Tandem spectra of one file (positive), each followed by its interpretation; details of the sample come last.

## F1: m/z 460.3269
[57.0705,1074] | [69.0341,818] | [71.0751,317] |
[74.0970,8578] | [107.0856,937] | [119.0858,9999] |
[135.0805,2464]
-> Tentative formulas, best first: C24H46NO7+, score 0.89. Assuming C24H46NO7+: main product ions: 135.0805 C9H11O+, 119.0858 C9H11+, 107.0856 C8H11+, 74.0970 C4H12N+, 69.0341 C4H5O+, 57.0705 C4H9+. It comes off at 5.1 min.

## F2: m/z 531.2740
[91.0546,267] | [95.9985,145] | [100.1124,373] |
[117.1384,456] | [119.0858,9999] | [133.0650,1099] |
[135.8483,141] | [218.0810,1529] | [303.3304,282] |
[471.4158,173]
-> Small ions: 119.0858 C9H11+. Tentative formulas, best first: C25H43N2O8S+, score 0.37. It comes off at 5.2 min.

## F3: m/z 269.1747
[57.0705,1610] <C4H9+> | [73.0653,978] <C4H9O+> | [95.0860,818] <C7H11+> |
[109.1015,2190] <C8H13+> | [111.0806,742] <C7H11O+> | [135.0802,1494] <C9H11O+> |
[137.0960,1368] <C9H13O+> | [139.0750,1905] <C8H11O2+> | [149.1324,1498] <C11H17+> |
[151.1476,1576] <C11H19+> | [167.1426,1219] <C11H19O+> | [193.1586,871] <C13H21O+ (loss of C2H4O3)> |
[195.1380,9999] <C12H19O2+ (loss of C3H6O2)> | [224.2287,1060]
-> Likely formula C15H24O4 ([M+H]+, ion C15H25O4+). Estimated probability 0.89. It comes off at 5.2 min.

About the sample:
Listed for the study as a whole: Botrytis cinerea, Bacillus subtilis
Instrument: Q Exactive HF
Study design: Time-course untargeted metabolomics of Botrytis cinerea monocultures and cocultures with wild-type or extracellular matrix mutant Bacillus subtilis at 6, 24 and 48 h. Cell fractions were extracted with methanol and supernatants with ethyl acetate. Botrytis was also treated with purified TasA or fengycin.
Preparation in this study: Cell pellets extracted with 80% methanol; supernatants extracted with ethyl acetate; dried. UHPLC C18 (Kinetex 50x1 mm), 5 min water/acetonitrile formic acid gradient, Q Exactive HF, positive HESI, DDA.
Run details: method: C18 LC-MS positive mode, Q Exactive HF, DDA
Dataset: Botrytis-Bacillus - Interaction
Repository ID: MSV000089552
